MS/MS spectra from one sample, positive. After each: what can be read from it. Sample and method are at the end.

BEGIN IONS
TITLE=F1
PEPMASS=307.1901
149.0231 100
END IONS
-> Likely formula C18H26O4 ([M+H]+, ion C18H27O4+). Class: Benzene and substituted derivatives. RT 2771 s.
Candidates for C18H26O4 [M+H]+, with the chance of each: Dipentyl phthalate, CCCCCOC(=O)c1ccccc1C(=O)OCCCCC, p=0.30 | Monoisodecyl phthalate, CC(C)CCCCCCCOC(=O)c1ccccc1C(=O)O, p=0.03 | not listed, p=0.67
Peak assignments: 149.0231 C8H5O3+

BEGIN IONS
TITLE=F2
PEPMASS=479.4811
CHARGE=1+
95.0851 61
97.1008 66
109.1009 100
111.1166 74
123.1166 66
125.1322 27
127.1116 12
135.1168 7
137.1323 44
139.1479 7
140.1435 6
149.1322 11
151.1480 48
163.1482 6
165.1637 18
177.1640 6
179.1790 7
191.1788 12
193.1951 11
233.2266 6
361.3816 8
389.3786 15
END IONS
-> Candidate ion formulas, none certain: C32H63O2+, score 0.89. If C32H63O2+: assigned ions: 361.3816 C26H49+, 233.2266 C17H29+, 193.1951 C14H25+, 191.1788 C14H23+, 179.1790 C13H23+, 177.1640 C13H21+, 165.1637 C12H21+, 163.1482 C12H19+, 151.1480 C11H19+, 149.1322 C11H17+, 139.1479 C10H19+, 137.1323 C10H17+, 135.1168 C10H15+, 127.1116 C8H15O+, 125.1322 C9H17+, 123.1166 C9H15+, 111.1166 C8H15+, 109.1009 C8H13+, 97.1008 C7H13+, 95.0851 C7H11+. RT 2862 s.

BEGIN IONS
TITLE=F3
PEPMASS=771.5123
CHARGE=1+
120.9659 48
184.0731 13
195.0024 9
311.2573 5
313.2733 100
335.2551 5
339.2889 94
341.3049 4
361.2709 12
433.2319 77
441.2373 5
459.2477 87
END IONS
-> Best ion formula, uncertain: C40H77NaO10P+. RT 2827 s.
Peak assignments: 184.0731 C9H12O4+• | 195.0024 C3H9NaO6P+ | 311.2573 C19H35O3+ | 313.2733 C19H37O3+ | 335.2551 C19H36NaO3+ | 339.2889 C21H39O3+ | 341.3049 C21H41O3+ | 361.2709 C21H38NaO3+ | 433.2319 C19H39NaO7P+ | 441.2373 C21H39NaO6P+ | 459.2477 C21H41NaO7P+

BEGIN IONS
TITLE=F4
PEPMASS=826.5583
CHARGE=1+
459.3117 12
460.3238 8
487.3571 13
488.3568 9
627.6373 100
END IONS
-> The ion is C45H81NO10P+. A better scan would help confirm this. RT 3092 s.

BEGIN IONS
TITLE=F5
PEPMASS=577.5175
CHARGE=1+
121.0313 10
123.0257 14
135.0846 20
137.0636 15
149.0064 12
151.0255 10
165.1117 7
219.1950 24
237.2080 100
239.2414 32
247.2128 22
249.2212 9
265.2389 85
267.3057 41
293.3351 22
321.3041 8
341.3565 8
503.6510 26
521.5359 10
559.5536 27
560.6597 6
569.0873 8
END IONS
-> Best ion formula, uncertain: C37H69O4+. A better scan would help confirm this. Some main peaks are unassigned, so the spectrum may be mixed. RT 2950 s.

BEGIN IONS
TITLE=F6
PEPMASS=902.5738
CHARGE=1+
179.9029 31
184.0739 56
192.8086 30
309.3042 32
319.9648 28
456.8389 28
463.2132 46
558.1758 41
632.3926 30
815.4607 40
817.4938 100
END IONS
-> Best ion formula, uncertain: C47H85NO13P+. RT 2831 s.

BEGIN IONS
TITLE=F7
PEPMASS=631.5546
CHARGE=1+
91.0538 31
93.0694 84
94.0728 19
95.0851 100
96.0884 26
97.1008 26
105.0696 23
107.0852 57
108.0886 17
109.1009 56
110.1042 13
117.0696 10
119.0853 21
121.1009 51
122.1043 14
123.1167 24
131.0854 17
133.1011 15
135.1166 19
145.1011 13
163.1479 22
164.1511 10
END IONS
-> Fragments with one fitting formula: 163.1479 C12H19+, 145.1011 C11H13+, 135.1166 C10H15+, 133.1011 C10H13+, 131.0854 C10H11+, 123.1167 C9H15+, 121.1009 C9H13+, 119.0853 C9H11+, 117.0696 C9H9+, 109.1009 C8H13+, 107.0852 C8H11+, 105.0696 C8H9+, 97.1008 C7H13+, 95.0851 C7H11+, 93.0694 C7H9+, 91.0538 C7H7+. Candidate ion formulas, none certain: C43H71N2O+, score 0.39. RT 3082 s.

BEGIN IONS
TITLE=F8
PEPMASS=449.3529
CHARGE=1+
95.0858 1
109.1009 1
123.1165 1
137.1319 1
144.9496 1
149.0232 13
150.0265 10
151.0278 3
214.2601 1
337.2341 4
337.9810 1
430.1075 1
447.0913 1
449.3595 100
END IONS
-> Fragments with one fitting formula: 123.1165 C9H15+, 109.1009 C8H13+, 95.0858 C7H11+. RT 2855 s.

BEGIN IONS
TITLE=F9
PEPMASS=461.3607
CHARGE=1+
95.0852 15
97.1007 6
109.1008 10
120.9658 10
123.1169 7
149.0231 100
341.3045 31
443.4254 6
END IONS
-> Likely formula C29H48O4 ([M+H]+, ion C29H49O4+). Class: Benzene and substituted derivatives. RT 3089 s.
Candidates for C29H48O4 [M+H]+, with the chance of each: 1-O-decyl 2-O-undecyl benzene-1,2-dicarboxylate, CCCCCCCCCCCOC(=O)c1ccccc1C(=O)OCCCCCCCCCC, p=0.19 | 2-henicosoxycarbonylbenzoic acid, CCCCCCCCCCCCCCCCCCCCCOC(=O)c1ccccc1C(=O)O, p=0.07 | 1-O-decyl 2-O-(9-methyldecyl) benzene-1,2-dicarboxylate, CCCCCCCCCCOC(=O)c1ccccc1C(=O)OCCCCCCCCC(C)C, p=0.03 | not listed, p=0.71
Peak assignments: 95.0852 C7H11+ | 97.1007 C7H13+ | 109.1008 C8H13+ | 123.1169 C9H15+ | 149.0231 C8H5O3+ | 341.3045 C21H41O3+

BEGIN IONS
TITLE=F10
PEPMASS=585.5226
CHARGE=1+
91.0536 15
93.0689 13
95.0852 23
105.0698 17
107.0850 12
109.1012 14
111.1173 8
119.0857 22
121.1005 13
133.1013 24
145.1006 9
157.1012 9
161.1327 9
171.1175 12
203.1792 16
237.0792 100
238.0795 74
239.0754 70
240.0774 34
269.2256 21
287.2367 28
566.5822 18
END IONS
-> Best ion formula, uncertain: C39H69O3+. A better scan would help confirm this. RT 2858 s.

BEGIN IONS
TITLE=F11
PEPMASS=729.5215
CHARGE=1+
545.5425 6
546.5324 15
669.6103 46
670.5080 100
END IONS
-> The ion is C38H76NNaO8P+. What was isolated is the M+1 isotope of that ion. RT 3069 s.

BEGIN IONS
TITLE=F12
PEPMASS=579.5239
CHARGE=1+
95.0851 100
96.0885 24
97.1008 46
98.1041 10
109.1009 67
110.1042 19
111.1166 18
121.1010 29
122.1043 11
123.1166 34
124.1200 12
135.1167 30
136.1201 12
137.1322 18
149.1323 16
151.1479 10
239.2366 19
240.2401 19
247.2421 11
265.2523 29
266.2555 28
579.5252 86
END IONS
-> Fragments with one fitting formula: 151.1479 C11H19+, 149.1323 C11H17+, 137.1322 C10H17+, 135.1167 C10H15+, 123.1166 C9H15+, 121.1010 C9H13+, 111.1166 C8H15+, 109.1009 C8H13+, 97.1008 C7H13+, 95.0851 C7H11+. Candidate ion formulas, none certain: C39H67N2O+, score 0.11. RT 2976 s.

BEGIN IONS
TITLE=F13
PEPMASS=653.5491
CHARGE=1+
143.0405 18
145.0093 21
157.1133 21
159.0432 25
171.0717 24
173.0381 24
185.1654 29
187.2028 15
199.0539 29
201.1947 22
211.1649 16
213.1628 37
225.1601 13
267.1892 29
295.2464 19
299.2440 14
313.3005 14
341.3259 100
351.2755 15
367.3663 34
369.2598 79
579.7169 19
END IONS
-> The ion is C43H73O4+. A better scan would help confirm this. Some main peaks are unassigned, so the spectrum may be mixed. RT 3022 s.

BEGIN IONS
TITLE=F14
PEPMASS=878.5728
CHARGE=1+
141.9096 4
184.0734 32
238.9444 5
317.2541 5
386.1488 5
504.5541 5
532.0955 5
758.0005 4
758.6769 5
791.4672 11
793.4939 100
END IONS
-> Best ion formula, uncertain: C45H85NO13P+. Another ion of the same compound would help confirm this. RT 2810 s.

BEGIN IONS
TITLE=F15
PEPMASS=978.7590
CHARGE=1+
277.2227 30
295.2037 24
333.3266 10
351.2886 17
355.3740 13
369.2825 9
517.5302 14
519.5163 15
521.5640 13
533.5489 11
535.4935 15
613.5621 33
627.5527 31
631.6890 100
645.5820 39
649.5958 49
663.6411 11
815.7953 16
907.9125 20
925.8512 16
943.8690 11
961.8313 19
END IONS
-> Best ion formula, uncertain: C57H104NO11+. A better scan would help confirm this. RT 2968 s.

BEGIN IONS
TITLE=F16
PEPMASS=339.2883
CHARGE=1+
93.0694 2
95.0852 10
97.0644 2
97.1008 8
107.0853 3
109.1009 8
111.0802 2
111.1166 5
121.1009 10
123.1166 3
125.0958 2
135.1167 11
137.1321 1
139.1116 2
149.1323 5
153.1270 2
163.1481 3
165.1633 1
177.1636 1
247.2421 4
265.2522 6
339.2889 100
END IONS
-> Likely formula C21H40O4 ([M+H-H2O]+, ion C21H39O3+). RT 2868 s.
Peak assignments: 93.0694 C7H9+ | 95.0852 C7H11+ | 97.0644 C6H9O+ | 97.1008 C7H13+ | 107.0853 C8H11+ | 109.1009 C8H13+ | 111.0802 C7H11O+ | 111.1166 C8H15+ | 121.1009 C9H13+ | 123.1166 C9H15+ | 125.0958 C8H13O+ | 135.1167 C10H15+ | 137.1321 C10H17+ | 139.1116 C9H15O+ | 149.1323 C11H17+ | 153.1270 C10H17O+ | 163.1481 C12H19+ | 165.1633 C12H21+ | 177.1636 C13H21+ | 247.2421 C18H31+ loss of C3H8O3 | 265.2522 C18H33O+ loss of C3H6O2 | 339.2889 C21H39O3+ precursor

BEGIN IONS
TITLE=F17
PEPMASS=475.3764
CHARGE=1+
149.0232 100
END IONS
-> Likely formula C30H50O4 ([M+H]+, ion C30H51O4+). Class: Benzene and substituted derivatives. RT 3014 s.
Candidates for C30H50O4 [M+H]+, with the chance of each: Diundecyl phthalate, CCCCCCCCCCCOC(=O)c1ccccc1C(=O)OCCCCCCCCCCC, p=0.30 | bis(9-methyldecyl) benzene-1,2-dicarboxylate, CC(C)CCCCCCCCOC(=O)c1ccccc1C(=O)OCCCCCCCCC(C)C, p=0.11 | 2-docosoxycarbonylbenzoic acid, CCCCCCCCCCCCCCCCCCCCCCOC(=O)c1ccccc1C(=O)O, p=0.08 | 1-O-decyl 2-O-dodecyl benzene-1,2-dicarboxylate, CCCCCCCCCCCCOC(=O)c1ccccc1C(=O)OCCCCCCCCCC, p=0.05 | diundecan-2-yl benzene-1,2-dicarboxylate, CCCCCCCCCC(C)OC(=O)c1ccccc1C(=O)OC(C)CCCCCCCCC, p=0.04 | not listed, p=0.42
Peak assignments: 149.0232 C8H5O3+

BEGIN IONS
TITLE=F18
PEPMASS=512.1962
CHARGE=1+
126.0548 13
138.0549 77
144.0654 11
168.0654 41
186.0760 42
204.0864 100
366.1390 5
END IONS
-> Tentatively globo-H, CC(=O)NC1C(O)OC(CO)C(O)C1OC1OC(CO)C(O)C(O)C1OC1OC(C)C(O)C(O)C1O or a related isomer (C20H35NO15, [M+H-H2O]+). Class: Organooxygen compounds. RT 2807 s.
Candidates for C20H35NO15 [M+H-H2O]+, with the chance of each: globo-H, CC(=O)NC1C(O)OC(CO)C(O)C1OC1OC(CO)C(O)C(O)C1OC1OC(C)C(O)C(O)C1O, p=0.31 | Glycan Le-X Trisaccharide, CC(=O)NC1C(O)OC(CO)C(OC2OC(CO)C(O)C(O)C2O)C1OC1OC(C)C(O)C(O)C1O, p=0.08 | Glycan Le-A Trisaccharide, CC(=O)NC1C(O)OC(CO)C(OC2OC(C)C(O)C(O)C2O)C1OC1OC(CO)C(O)C(O)C1O, p=0.06 | not listed, p=0.55
Peak assignments: 126.0548 C6H8NO2+ | 138.0549 C7H8NO2+ | 144.0654 C6H10NO3+ | 168.0654 C8H10NO3+ | 186.0760 C8H12NO4+ | 204.0864 C8H14NO5+ | 366.1390 C14H24NO10+

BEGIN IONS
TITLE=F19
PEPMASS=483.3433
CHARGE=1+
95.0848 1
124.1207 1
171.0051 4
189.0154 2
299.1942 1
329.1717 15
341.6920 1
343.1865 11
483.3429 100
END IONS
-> Tentatively 2-O-(8-methylnonyl) 1-O-undecyl benzene-1,2-dicarboxylate, CCCCCCCCCCCOC(=O)c1ccccc1C(=O)OCCCCCCCC(C)C or a related isomer (C29H48O4, [M+Na]+). Class: Benzene and substituted derivatives. RT 2843 s.
Candidates for C29H48O4 [M+Na]+, with the chance of each: 1-O-decyl 2-O-undecyl benzene-1,2-dicarboxylate, CCCCCCCCCCCOC(=O)c1ccccc1C(=O)OCCCCCCCCCC, p=0.27 | 1-O-decyl 2-O-(9-methyldecyl) benzene-1,2-dicarboxylate, CCCCCCCCCCOC(=O)c1ccccc1C(=O)OCCCCCCCCC(C)C, p=0.10 | CC(C)CCCCCCCCOC(=O)c1ccccc1C(=O)OCCCCCCCC(C)C, p=0.07 | 2-O-(8-methylnonyl) 1-O-undecyl benzene-1,2-dicarboxylate, CCCCCCCCCCCOC(=O)c1ccccc1C(=O)OCCCCCCCC(C)C, p=0.05 | not listed, p=0.51
Peak assignments: 95.0848 C7H11+ | 189.0154 C8H6NaO4+ | 329.1717 C18H26NaO4+ | 343.1865 C19H28NaO4+ | 483.3429 C29H48NaO4+ precursor

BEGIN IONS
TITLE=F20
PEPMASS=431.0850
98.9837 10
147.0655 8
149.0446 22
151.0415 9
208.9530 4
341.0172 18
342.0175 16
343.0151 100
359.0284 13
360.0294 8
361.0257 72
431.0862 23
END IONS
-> Reads as metal adduct ion. RT 3029 s.

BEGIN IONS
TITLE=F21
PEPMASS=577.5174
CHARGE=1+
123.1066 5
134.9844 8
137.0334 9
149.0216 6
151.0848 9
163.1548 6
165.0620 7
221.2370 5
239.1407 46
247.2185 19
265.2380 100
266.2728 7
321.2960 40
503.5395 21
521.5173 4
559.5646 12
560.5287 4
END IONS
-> The ion is C37H69O4+. A better scan would help confirm this. Some main peaks are unassigned, so the spectrum may be mixed. RT 2887 s.

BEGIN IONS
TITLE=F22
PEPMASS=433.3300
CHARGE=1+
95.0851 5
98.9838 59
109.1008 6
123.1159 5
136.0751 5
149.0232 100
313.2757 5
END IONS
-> Best ion formula, uncertain: C27H45O4+. RT 2779 s.
Candidates for C27H44O4 [M+H]+, with the chance of each: 2-O-decyl 1-O-nonyl benzene-1,2-dicarboxylate, CCCCCCCCCCOC(=O)c1ccccc1C(=O)OCCCCCCCCC, p=0.16 | not listed, p=0.84
Peak assignments: 95.0851 C7H11+ | 109.1008 C8H13+ | 123.1159 C9H15+ | 149.0232 C8H5O3+

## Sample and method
Organism: Homo sapiens
Acquired on: LTQ Orbitrap Velos
Method: lipidomics, positive mode
Time: 7 hours
Treatment: mock infection
Material: Calu-3 2B4 cells
Title: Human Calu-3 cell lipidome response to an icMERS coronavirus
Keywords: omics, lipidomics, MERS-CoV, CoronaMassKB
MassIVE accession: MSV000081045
